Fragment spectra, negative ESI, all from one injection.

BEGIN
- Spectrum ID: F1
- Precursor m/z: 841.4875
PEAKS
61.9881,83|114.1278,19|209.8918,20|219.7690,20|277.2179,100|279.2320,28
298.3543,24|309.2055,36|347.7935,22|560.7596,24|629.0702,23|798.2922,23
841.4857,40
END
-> Best ion formula, uncertain: C44H74O13P-. Some main peaks are unassigned, so the spectrum may be mixed. Collision energy 27.5.

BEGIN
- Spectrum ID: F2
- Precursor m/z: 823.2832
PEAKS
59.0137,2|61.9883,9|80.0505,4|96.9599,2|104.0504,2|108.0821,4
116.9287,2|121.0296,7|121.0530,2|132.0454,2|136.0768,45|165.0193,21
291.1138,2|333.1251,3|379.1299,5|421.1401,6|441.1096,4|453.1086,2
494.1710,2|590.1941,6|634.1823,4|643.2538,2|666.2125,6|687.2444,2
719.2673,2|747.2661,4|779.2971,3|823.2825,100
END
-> Small ions: 136.0768 C8H10NO-, 121.0296 C7H5O2-, 108.0821 C7H10N-, 80.0505 C5H6N-. Formula: undetermined. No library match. Collision energy 27.5.

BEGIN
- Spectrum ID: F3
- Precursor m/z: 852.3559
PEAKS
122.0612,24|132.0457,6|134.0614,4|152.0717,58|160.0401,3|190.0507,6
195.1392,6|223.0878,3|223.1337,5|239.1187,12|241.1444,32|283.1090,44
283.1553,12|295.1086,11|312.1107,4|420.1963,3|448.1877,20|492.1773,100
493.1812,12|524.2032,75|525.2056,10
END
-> Small ions: 152.0717 C8H10NO2-, 122.0612 C7H8NO-. Formula: undetermined. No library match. Collision energy 27.5.

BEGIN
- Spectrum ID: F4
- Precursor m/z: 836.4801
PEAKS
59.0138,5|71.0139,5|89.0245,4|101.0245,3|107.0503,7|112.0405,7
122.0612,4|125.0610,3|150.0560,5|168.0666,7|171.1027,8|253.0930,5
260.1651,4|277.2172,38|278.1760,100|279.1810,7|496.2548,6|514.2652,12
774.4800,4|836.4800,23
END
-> Best ion formula, uncertain: C44H70NO14-. Collision energy 27.5.

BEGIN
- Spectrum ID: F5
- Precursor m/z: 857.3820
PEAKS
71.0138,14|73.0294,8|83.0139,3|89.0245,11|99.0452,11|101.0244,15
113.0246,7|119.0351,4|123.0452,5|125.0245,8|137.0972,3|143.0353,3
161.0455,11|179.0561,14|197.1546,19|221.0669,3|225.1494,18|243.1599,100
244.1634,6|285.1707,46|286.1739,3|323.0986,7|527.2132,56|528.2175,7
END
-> Best ion formula, uncertain: C41H61O19-. Collision energy 27.5.

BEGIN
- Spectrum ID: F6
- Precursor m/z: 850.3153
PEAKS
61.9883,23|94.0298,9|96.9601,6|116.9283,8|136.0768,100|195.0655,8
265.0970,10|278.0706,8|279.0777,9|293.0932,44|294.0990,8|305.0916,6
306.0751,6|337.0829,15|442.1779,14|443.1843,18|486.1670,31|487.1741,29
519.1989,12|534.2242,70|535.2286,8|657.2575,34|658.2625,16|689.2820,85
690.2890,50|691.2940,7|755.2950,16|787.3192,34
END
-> Small ions: 136.0768 C8H10NO-, 94.0298 C5H4NO-. Formula: undetermined. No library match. Collision energy 27.5.

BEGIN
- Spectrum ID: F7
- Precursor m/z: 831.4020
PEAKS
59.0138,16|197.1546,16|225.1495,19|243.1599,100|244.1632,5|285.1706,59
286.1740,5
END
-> Best ion formula, uncertain: C40H63O18-. Collision energy 27.5.

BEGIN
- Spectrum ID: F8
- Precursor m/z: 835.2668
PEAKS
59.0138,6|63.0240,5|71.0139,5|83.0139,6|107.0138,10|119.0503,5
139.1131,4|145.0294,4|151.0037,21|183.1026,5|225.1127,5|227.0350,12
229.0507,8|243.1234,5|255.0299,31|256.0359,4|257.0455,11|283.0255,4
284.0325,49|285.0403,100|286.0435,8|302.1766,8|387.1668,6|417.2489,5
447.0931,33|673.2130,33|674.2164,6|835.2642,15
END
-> C39H47O20-; most likely C39H48O20 as [M-H]-. No structure assigned. Collision energy 27.5.

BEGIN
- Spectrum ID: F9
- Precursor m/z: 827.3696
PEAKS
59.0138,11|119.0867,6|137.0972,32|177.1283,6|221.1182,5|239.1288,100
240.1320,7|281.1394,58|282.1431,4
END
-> Small ions: 137.0972 C9H13O-, 119.0867 C9H11-, 59.0138 C2H3O2-. Formula: undetermined. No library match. Collision energy 27.5.

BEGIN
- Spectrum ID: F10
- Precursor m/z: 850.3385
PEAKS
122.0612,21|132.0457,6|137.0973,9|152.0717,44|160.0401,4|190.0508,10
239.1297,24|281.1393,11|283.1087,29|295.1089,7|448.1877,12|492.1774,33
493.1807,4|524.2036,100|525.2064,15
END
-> Small ions: 152.0717 C8H10NO2-, 137.0973 C9H13O-, 122.0612 C7H8NO-. Formula: undetermined. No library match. Collision energy 27.5.

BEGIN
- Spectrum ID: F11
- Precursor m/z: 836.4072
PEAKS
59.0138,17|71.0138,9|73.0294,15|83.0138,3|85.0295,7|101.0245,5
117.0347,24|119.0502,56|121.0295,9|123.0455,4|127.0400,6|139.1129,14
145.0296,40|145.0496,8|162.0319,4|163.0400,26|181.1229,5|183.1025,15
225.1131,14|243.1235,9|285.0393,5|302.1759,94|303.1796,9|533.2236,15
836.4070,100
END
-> Small ions: 139.1129 C9H15O-, 127.0400 C6H7O3-, 121.0295 C7H5O2-, 119.0502 C8H7O-, 101.0245 C4H5O3-, 85.0295 C4H5O2-, 73.0294 C3H5O2-, 71.0138 C3H3O2-, 59.0138 C2H3O2-. Formula: undetermined. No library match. Collision energy 27.5.

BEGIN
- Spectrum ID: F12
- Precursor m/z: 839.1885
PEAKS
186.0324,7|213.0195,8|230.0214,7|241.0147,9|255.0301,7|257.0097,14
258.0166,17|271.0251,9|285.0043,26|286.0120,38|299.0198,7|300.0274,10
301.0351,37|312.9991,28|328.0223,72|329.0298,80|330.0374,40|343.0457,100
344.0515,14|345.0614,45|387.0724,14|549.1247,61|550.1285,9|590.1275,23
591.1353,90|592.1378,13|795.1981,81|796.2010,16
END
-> Best ion formula, uncertain: C36H39O23-. Collision energy 27.5.

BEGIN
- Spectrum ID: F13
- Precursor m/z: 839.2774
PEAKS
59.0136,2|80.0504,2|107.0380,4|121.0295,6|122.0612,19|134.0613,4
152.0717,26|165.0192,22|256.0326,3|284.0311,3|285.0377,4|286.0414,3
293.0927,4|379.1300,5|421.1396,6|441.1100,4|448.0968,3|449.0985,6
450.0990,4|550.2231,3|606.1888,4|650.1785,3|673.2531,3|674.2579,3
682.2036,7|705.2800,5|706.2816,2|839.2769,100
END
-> Small ions: 152.0717 C8H10NO2-, 122.0612 C7H8NO-, 121.0295 C7H5O2-, 80.0504 C5H6N-, 59.0136 C2H3O2-. Formula: undetermined. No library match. Collision energy 27.5.

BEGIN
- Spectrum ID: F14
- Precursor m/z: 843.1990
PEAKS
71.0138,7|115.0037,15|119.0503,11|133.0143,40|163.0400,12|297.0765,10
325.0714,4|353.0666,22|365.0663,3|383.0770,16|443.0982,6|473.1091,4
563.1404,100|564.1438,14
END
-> C39H39O21-; most likely C39H40O21 as [M-H]-. No structure assigned. Collision energy 27.5.

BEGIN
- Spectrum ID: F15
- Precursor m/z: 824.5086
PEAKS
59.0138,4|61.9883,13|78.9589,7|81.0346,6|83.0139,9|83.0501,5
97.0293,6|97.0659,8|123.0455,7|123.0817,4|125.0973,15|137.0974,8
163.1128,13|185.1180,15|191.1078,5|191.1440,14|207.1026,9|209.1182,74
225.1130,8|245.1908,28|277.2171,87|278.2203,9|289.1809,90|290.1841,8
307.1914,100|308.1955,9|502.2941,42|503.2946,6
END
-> Best ion formula, uncertain: C44H75NO11P-. Class: Glycerophospholipids. Collision energy 27.5.
Peaks: 59.0138 C2H3O2- | 78.9589 O3P- | 81.0346 C5H5O- | 83.0139 C4H3O2- | 83.0501 C5H7O- | 97.0293 C5H5O2- | 97.0659 C6H9O- | 123.0455 C7H7O2- | 125.0973 C8H13O- | 137.0974 C9H13O- | 163.1128 C11H15O- | 185.1180 C10H17O3- | 191.1078 C12H15O2- | 191.1440 C13H19O- | 207.1026 C12H15O3- | 209.1182 C12H17O3- | 225.1130 C12H17O4- | 289.1809 C18H25O3- | 502.2941 C25H45NO7P-

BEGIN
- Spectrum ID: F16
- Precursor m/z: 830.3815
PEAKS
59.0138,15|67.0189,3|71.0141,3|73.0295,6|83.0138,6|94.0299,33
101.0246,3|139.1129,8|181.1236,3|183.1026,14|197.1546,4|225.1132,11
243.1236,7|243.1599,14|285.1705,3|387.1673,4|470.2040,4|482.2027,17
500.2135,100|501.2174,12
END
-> Small ions: 139.1129 C9H15O-, 94.0299 C5H4NO-, 83.0138 C4H3O2-, 73.0295 C3H5O2-, 59.0138 C2H3O2-. Formula: undetermined. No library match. Collision energy 27.5.

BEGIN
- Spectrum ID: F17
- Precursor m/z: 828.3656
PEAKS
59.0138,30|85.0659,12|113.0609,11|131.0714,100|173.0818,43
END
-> Small ions: 131.0714 C6H11O3-, 113.0609 C6H9O2-, 85.0659 C5H9O-, 59.0138 C2H3O2-. Formula: undetermined. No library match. Collision energy 27.5.

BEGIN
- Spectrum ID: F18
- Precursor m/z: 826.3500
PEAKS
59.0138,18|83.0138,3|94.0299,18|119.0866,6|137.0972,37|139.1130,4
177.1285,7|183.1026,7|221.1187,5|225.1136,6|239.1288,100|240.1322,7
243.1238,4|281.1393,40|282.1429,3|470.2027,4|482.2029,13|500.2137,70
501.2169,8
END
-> Small ions: 137.0972 C9H13O-, 119.0866 C9H11-, 94.0299 C5H4NO-, 59.0138 C2H3O2-. Formula: undetermined. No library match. Collision energy 27.5.

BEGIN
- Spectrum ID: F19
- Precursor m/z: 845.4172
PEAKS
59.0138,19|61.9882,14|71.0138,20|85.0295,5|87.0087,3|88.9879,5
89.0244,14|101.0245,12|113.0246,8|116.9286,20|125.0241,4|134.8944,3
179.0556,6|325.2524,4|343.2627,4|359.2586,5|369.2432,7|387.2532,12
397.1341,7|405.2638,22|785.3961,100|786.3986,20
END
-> Small ions: 113.0246 C5H5O3-, 101.0245 C4H5O3-, 89.0244 C3H5O3-, 71.0138 C3H3O2-, 59.0138 C2H3O2-. Formula: undetermined. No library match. Collision energy 27.5.

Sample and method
Organism listed for the study: Sedum alfredii
MS platform: Q Exactive
Dataset: Reference metabolome of Sedum alfredii, several tissues, redundant spectra removed
